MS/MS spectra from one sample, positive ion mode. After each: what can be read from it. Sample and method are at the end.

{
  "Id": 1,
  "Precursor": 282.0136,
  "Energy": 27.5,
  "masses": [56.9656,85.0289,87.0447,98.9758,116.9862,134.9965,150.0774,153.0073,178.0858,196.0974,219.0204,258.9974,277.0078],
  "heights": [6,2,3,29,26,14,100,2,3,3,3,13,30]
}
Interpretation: Probably not a sample metabolite as such: calcium adduct ion, CaC6H12NO9+. Confidence 0.74.

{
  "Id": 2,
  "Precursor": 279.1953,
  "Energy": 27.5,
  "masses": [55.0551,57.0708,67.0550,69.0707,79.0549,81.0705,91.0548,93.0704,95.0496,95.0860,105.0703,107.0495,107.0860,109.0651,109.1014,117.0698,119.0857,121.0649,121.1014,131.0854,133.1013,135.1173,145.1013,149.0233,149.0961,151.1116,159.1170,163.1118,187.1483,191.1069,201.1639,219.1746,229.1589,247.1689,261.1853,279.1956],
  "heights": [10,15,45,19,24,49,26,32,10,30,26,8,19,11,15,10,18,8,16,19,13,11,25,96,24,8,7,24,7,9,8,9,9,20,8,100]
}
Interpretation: Ion formula C17H27O3+; adduct and structure open. Confidence 1.00.
Peak formulas, by exact mass: 55.0551 C4H7+; 57.0708 C4H9+; 67.0550 C5H7+; 69.0707 C5H9+; 79.0549 C6H7+; 81.0705 C6H9+ loss of C11H18O3; 91.0548 C7H7+ loss of C10H20O3; 93.0704 C7H9+ loss of C10H18O3; 95.0496 C6H7O+ loss of C11H20O2; 95.0860 C7H11+ loss of C10H16O3; 105.0703 C8H9+ loss of C9H18O3; 107.0495 C7H7O+ loss of C10H20O2; 107.0860 C8H11+ loss of C9H16O3; 109.0651 C7H9O+ loss of C10H18O2; 109.1014 C8H13+ loss of C9H14O3; 117.0698 C9H9+ loss of C8H18O3; 119.0857 C9H11+ loss of C8H16O3; 121.0649 C8H9O+ loss of C9H18O2; 121.1014 C9H13+ loss of C8H14O3; 131.0854 C10H11+ loss of C7H16O3; 133.1013 C10H13+ loss of C7H14O3; 135.1173 C10H15+ loss of C7H12O3; 145.1013 C11H13+ loss of C6H14O3; 149.0961 C10H13O+ loss of C7H14O2; 151.1116 C10H15O+ loss of C7H12O2; 159.1170 C12H15+ loss of C5H12O3; 163.1118 C11H15O+ loss of C6H12O2; 187.1483 C14H19+ loss of C3H8O3; 191.1069 C12H15O2+ loss of C5H12O; 201.1639 C15H21+ loss of C2H6O3; 219.1746 C15H23O+ loss of C2H4O2; 229.1589 C16H21O+ loss of CH6O2; 247.1689 C16H23O2+ loss of CH4O; 261.1853 C17H25O2+ loss of H2O; 279.1956 C17H27O3+ (precursor)

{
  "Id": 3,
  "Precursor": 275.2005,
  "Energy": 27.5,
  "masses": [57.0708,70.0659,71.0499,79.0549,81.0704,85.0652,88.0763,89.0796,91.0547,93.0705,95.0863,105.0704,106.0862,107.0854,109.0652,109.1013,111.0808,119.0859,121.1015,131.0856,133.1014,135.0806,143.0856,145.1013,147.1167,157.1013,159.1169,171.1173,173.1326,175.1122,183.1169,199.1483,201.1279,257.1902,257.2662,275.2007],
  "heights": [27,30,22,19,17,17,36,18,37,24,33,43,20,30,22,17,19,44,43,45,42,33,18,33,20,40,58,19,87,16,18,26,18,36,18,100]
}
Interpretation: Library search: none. Formula: undetermined. Precursor loses H2O to 257.1902. By mass alone: 173.1326 C13H17+, 171.1173 C13H15+, 159.1169 C12H15+, 157.1013 C12H13+, 147.1167 C11H15+, 145.1013 C11H13+, 143.0856 C11H11+, 135.0806 C9H11O+, 133.1014 C10H13+, 131.0856 C10H11+, 121.1015 C9H13+, 119.0859 C9H11+, 111.0808 C7H11O+, 109.1013 C8H13+, 109.0652 C7H9O+, 107.0854 C8H11+, 105.0704 C8H9+, 93.0705 C7H9+, 91.0547 C7H7+, 85.0652 C5H9O+, 81.0704 C6H9+, 79.0549 C6H7+. Possible markers: 91.0547 (benzyl or tropylium).

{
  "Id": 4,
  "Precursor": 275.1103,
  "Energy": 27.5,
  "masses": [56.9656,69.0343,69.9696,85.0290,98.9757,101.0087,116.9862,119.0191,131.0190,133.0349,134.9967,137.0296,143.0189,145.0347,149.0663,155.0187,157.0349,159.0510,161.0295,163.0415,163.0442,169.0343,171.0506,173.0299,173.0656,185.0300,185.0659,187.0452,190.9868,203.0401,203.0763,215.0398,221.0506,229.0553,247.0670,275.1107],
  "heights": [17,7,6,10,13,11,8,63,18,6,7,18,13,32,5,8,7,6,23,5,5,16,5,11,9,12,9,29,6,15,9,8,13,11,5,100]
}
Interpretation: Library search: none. Formula: undetermined. By mass alone: 85.0290 C4H5O2+.

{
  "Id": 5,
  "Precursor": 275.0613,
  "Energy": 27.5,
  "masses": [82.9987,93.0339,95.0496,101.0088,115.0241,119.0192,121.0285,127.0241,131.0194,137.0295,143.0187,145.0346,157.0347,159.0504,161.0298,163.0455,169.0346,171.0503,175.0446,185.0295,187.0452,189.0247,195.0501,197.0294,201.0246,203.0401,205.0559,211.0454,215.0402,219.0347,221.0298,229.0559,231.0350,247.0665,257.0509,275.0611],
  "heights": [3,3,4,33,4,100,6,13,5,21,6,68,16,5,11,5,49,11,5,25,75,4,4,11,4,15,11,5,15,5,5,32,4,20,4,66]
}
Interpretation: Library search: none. Formula: undetermined. Precursor loses CO to 247.0665, CH2O2 to 229.0559, C2H4O2 to 215.0402.

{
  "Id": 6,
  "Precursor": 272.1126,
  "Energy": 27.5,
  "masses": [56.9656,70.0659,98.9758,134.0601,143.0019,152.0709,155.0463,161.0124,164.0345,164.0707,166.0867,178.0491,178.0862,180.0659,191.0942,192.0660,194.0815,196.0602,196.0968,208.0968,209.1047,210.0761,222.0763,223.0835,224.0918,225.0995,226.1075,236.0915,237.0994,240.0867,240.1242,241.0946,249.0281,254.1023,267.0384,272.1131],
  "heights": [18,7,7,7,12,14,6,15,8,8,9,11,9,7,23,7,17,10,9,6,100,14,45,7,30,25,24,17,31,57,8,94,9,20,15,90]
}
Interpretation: Tentative composition C12H18NO6+. This spectrum alone may not be enough to confirm it. Confidence 0.69.
Peak formulas, by exact mass: 70.0659 C4H8N+; 134.0601 C8H8NO+ loss of C4H10O5; 152.0709 C8H10NO2+ loss of C4H8O4; 164.0707 C9H10NO2+ loss of C3H8O4; 166.0867 C9H12NO2+ loss of C3H6O4; 178.0862 C10H12NO2+ loss of C2H6O4; 180.0659 C9H10NO3+ loss of C3H8O3; 191.0942 C11H13NO2+•; 192.0660 C10H10NO3+ loss of C2H8O3; 194.0815 C10H12NO3+ loss of C2H6O3; 196.0602 C9H10NO4+ loss of C3H8O2; 196.0968 C10H14NO3+ loss of C2H4O3; 208.0968 C11H14NO3+ loss of CH2O2 + H2O; 209.1047 C11H15NO3+•; 210.0761 C10H12NO4+ loss of C2H6O2; 222.0763 C11H12NO4+ loss of CH6O2; 224.0918 C11H14NO4+ loss of CH4O2; 225.0995 C11H15NO4+•; 226.1075 C11H16NO4+ loss of CH2O2; 236.0915 C12H14NO4+ loss of 2 H2O; 237.0994 C12H15NO4+•; 240.0867 C11H14NO5+ loss of CH4O; 241.0946 C11H15NO5+•; 254.1023 C12H16NO5+ loss of H2O; 272.1131 C12H18NO6+ (precursor)

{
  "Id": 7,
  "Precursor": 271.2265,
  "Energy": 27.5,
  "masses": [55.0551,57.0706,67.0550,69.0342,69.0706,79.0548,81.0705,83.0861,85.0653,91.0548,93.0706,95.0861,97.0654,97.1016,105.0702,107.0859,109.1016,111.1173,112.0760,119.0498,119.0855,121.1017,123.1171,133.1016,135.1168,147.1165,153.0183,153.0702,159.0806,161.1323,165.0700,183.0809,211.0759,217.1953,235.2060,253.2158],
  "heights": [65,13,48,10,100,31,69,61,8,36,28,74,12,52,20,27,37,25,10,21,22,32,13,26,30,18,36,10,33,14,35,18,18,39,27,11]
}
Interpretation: Ion formula C16H31O3+; adduct and structure open. Likely class: Fatty Acyls. Confidence 1.00.
Peak formulas, by exact mass: 55.0551 C4H7+; 57.0706 C4H9+; 67.0550 C5H7+; 69.0342 C4H5O+; 69.0706 C5H9+; 79.0548 C6H7+ loss of C10H24O3; 81.0705 C6H9+ loss of C10H22O3; 83.0861 C6H11+ loss of C10H20O3; 85.0653 C5H9O+ loss of C11H22O2; 91.0548 C7H7+ loss of C9H24O3; 93.0706 C7H9+ loss of C9H22O3; 95.0861 C7H11+ loss of C9H20O3; 97.0654 C6H9O+ loss of C10H22O2; 97.1016 C7H13+ loss of C9H18O3; 105.0702 C8H9+ loss of C8H22O3; 107.0859 C8H11+ loss of C8H20O3; 109.1016 C8H13+ loss of C8H18O3; 111.1173 C8H15+ loss of C8H16O3; 119.0855 C9H11+ loss of C7H20O3; 121.1017 C9H13+ loss of C7H18O3; 123.1171 C9H15+ loss of C7H16O3; 133.1016 C10H13+ loss of C6H18O3; 135.1168 C10H15+ loss of C6H16O3; 147.1165 C11H15+ loss of C5H16O3; 217.1953 C16H25+ loss of 3 H2O; 235.2060 C16H27O+ loss of 2 H2O; 253.2158 C16H29O2+ loss of H2O

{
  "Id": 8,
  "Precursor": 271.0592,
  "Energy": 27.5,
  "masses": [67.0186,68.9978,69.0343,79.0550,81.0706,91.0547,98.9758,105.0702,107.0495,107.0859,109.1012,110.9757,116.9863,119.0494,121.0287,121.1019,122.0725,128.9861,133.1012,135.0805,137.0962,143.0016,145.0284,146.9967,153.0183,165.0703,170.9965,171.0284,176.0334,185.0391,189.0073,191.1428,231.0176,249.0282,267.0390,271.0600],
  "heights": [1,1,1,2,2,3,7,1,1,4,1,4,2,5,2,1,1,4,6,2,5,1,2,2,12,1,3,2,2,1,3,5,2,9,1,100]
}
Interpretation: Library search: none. Formula: undetermined. By mass alone: 135.0805 C9H11O+, 107.0495 C7H7O+, 105.0702 C8H9+, 91.0547 C7H7+, 81.0706 C6H9+. Possible markers: 91.0547 (benzyl or tropylium).

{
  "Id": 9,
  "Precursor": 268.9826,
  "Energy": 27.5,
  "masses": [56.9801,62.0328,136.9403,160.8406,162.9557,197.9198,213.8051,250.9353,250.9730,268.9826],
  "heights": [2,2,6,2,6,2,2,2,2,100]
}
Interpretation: Reads as inorganic or metal-containing ion. Confidence 0.65.

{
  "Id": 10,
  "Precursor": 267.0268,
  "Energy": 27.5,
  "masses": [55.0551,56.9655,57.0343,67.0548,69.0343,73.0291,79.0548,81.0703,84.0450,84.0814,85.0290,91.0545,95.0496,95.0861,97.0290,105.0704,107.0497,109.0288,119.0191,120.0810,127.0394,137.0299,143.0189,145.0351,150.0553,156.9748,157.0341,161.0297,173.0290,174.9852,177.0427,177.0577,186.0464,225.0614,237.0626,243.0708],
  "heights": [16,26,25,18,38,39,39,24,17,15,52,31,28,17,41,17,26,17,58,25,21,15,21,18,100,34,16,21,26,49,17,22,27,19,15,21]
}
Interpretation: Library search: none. Formula: undetermined. By mass alone: 127.0394 C6H7O3+, 109.0288 C6H5O2+, 107.0497 C7H7O+, 97.0290 C5H5O2+, 95.0496 C6H7O+, 85.0290 C4H5O2+, 84.0814 C5H10N+, 84.0450 C4H6NO+, 81.0703 C6H9+, 79.0548 C6H7+, 67.0548 C5H7+. Possible markers: 84.0814 (lysine or pipecolate immonium), 84.0450 (glutamate or glutamine fragment).

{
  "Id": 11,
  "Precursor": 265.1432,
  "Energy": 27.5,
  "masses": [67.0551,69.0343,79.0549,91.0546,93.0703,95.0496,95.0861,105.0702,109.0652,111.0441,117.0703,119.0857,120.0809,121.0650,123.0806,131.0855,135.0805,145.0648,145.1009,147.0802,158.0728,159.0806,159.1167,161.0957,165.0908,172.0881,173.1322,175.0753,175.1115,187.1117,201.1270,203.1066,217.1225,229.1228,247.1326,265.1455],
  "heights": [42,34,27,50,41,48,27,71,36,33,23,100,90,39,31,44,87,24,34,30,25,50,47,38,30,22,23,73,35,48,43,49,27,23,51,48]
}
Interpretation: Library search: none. Formula: undetermined. Precursor loses H2O to 247.1326, 2 H2O to 229.1228, CH2O2 + H2O to 201.1270, C6H10O4 to 119.0857. By mass alone: 159.1167 C12H15+, 145.0648 C10H9O+, 135.0805 C9H11O+, 131.0855 C10H11+, 123.0806 C8H11O+, 121.0650 C8H9O+, 120.0809 C8H10N+, 119.0857 C9H11+, 117.0703 C9H9+, 111.0441 C6H7O2+, 109.0652 C7H9O+, 105.0702 C8H9+, 95.0861 C7H11+, 95.0496 C6H7O+, 93.0703 C7H9+, 91.0546 C7H7+, 79.0549 C6H7+. Possible markers: 120.0809 (phenylalanine immonium), 91.0546 (benzyl or tropylium).

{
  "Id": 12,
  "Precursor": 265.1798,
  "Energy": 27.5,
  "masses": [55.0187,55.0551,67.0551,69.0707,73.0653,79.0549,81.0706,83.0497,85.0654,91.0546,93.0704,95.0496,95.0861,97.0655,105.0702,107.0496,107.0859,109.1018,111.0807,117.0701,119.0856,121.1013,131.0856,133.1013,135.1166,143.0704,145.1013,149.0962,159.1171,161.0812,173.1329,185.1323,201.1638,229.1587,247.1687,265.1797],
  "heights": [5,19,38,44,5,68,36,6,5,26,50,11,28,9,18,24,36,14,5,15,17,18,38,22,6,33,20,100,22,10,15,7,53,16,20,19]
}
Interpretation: A weak lead: FA 16:4;O, C16H24O3, [M+H]+. Confidence 0.55.
Peak formulas, by exact mass: 55.0187 C3H3O+; 55.0551 C4H7+; 67.0551 C5H7+ loss of C11H18O3; 69.0707 C5H9+ loss of C11H16O3; 73.0653 C4H9O+ loss of C12H16O2; 79.0549 C6H7+ loss of C10H18O3; 81.0706 C6H9+ loss of C10H16O3; 83.0497 C5H7O+ loss of C11H18O2; 85.0654 C5H9O+ loss of C11H16O2; 91.0546 C7H7+ loss of C9H18O3; 93.0704 C7H9+ loss of C9H16O3; 95.0496 C6H7O+ loss of C10H18O2; 95.0861 C7H11+ loss of C9H14O3; 97.0655 C6H9O+ loss of C10H16O2; 105.0702 C8H9+ loss of C8H16O3; 107.0496 C7H7O+ loss of C9H18O2; 107.0859 C8H11+ loss of C8H14O3; 109.1018 C8H13+ loss of C8H12O3; 111.0807 C7H11O+ loss of C9H14O2; 117.0701 C9H9+ loss of C7H16O3; 119.0856 C9H11+ loss of C7H14O3; 121.1013 C9H13+ loss of C7H12O3; 131.0856 C10H11+ loss of C6H14O3; 133.1013 C10H13+ loss of C6H12O3; 135.1166 C10H15+ loss of C6H10O3; 143.0704 C7H11O3+ loss of C9H14; 145.1013 C11H13+ loss of C5H12O3; 149.0962 C10H13O+ loss of C6H12O2; 159.1171 C12H15+ loss of C4H10O3; 173.1329 C13H17+ loss of C3H8O3; 185.1323 C14H17+ loss of C2H8O3; 201.1638 C15H21+ loss of CH2O2 + H2O; 229.1587 C16H21O+ loss of 2 H2O; 265.1797 C16H25O3+ (precursor)

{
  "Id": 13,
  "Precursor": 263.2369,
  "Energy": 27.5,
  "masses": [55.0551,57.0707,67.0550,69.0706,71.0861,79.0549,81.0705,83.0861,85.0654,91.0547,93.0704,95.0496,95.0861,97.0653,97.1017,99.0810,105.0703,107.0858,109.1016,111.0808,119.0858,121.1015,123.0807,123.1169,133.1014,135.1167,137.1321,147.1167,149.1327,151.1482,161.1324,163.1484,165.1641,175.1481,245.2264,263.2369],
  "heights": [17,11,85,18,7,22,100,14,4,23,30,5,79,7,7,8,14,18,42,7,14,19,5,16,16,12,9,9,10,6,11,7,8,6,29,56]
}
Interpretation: Ion formula C18H31O+; adduct and structure open. Likely class: Fatty Acyls. Confidence 1.00.
Peak formulas, by exact mass: 55.0551 C4H7+; 57.0707 C4H9+; 67.0550 C5H7+ loss of C13H24O; 69.0706 C5H9+ loss of C13H22O; 71.0861 C5H11+ loss of C13H20O; 79.0549 C6H7+ loss of C12H24O; 81.0705 C6H9+ loss of C12H22O; 83.0861 C6H11+ loss of C12H20O; 85.0654 C5H9O+ loss of C13H22; 91.0547 C7H7+ loss of C11H24O; 93.0704 C7H9+ loss of C11H22O; 95.0496 C6H7O+ loss of C12H24; 95.0861 C7H11+ loss of C11H20O; 97.0653 C6H9O+ loss of C12H22; 97.1017 C7H13+ loss of C11H18O; 99.0810 C6H11O+ loss of C12H20; 105.0703 C8H9+ loss of C10H22O; 107.0858 C8H11+ loss of C10H20O; 109.1016 C8H13+ loss of C10H18O; 111.0808 C7H11O+ loss of C11H20; 119.0858 C9H11+ loss of C9H20O; 121.1015 C9H13+ loss of C9H18O; 123.0807 C8H11O+ loss of C10H20; 123.1169 C9H15+ loss of C9H16O; 133.1014 C10H13+ loss of C8H18O; 135.1167 C10H15+ loss of C8H16O; 137.1321 C10H17+ loss of C8H14O; 147.1167 C11H15+ loss of C7H16O; 149.1327 C11H17+ loss of C7H14O; 151.1482 C11H19+ loss of C7H12O; 161.1324 C12H17+ loss of C6H14O; 163.1484 C12H19+ loss of C6H12O; 165.1641 C12H21+ loss of C6H10O; 175.1481 C13H19+ loss of C5H12O; 245.2264 C18H29+ loss of H2O; 263.2369 C18H31O+ (precursor)

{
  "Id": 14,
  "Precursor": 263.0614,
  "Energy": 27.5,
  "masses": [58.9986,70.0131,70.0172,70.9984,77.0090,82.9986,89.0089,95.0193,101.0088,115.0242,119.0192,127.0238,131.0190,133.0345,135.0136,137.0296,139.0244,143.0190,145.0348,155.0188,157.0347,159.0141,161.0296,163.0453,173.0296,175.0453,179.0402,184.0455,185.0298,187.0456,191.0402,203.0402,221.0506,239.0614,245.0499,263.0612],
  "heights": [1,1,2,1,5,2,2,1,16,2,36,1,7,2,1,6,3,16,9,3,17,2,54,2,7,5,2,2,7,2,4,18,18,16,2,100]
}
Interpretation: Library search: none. Formula: undetermined. Precursor loses C2H2O to 221.0506, C2H4O2 to 203.0402, C5H8O4 to 131.0190, C6H10O5 to 101.0088.

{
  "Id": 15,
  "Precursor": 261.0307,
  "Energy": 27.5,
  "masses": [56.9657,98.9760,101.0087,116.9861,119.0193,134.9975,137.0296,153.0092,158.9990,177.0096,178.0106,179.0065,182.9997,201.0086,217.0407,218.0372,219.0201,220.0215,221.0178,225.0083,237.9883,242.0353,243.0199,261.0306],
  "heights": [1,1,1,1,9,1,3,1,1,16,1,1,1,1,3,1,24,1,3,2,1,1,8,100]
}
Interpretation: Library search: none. Formula: undetermined. Precursor loses H2O to 243.0199, C2H2O to 219.0201, CO2 to 217.0407.

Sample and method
Species named by the depositors: Lonicera japonica
MS platform: Q Exactive
Title: Reference metabolome of Lonicera japonica, several tissues, redundant spectra removed
